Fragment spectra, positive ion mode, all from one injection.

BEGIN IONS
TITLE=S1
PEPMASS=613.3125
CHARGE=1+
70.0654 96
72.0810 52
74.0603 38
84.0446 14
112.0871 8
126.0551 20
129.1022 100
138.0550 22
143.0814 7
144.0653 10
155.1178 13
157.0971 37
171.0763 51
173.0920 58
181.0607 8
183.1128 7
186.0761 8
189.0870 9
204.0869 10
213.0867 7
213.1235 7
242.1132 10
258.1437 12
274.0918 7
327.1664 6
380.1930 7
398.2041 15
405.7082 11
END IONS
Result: Formula candidates: C33H45N2O9+ 0.09. Fragments with one fitting formula: 173.0920 C7H13N2O3+, 171.0763 C7H11N2O3+, 157.0971 C7H13N2O2+, 155.1178 C8H15N2O+, 144.0653 C6H10NO3+, 143.0814 C6H11N2O2+, 138.0550 C7H8NO2+, 129.1022 C6H13N2O+, 126.0551 C6H8NO2+, 112.0871 C5H10N3+, 84.0446 C4H6NO+, 74.0603 C3H8NO+, 72.0810 C4H10N+, 70.0654 C4H8N+. Commonly read as 70.0654 (proline immonium), though other structures fit. Retention 135 s.

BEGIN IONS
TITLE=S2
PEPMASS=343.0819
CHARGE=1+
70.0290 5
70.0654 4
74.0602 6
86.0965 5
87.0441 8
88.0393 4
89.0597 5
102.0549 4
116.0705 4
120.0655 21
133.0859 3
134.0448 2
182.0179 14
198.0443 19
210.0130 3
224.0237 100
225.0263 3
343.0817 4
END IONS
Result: Fragments with one fitting formula: 120.0655 C4H10NO3+, 87.0441 C4H7O2+, 86.0965 C5H12N+, 74.0602 C3H8NO+. Retention 151 s.

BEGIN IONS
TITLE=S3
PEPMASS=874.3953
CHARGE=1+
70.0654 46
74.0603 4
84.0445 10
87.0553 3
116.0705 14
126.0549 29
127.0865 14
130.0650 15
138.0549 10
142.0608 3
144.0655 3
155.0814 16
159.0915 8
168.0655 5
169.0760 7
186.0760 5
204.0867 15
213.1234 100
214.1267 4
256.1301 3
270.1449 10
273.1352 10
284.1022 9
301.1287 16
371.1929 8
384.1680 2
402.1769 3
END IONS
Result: Fragments with one fitting formula: 168.0655 C8H10NO3+, 159.0915 C10H11N2+, 155.0814 C7H11N2O2+, 138.0549 C7H8NO2+, 130.0650 C9H8N+, 127.0865 C6H11N2O+, 126.0549 C6H8NO2+, 116.0705 C5H10NO2+, 84.0445 C4H6NO+, 70.0654 C4H8N+. Commonly read as 70.0654 (proline immonium), though other structures fit. Retention 161 s.

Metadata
Source: Homo sapiens
Instrument: Q Exactive
Study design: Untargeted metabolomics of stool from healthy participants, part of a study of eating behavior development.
Sample metadata: material: stool; method: C18 RP-UHPLC, Q Exactive, positive mode; clinical group: healthy; extract: ethanol-water (9:1)
Study: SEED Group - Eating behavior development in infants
Keywords: Metabolomics
Repository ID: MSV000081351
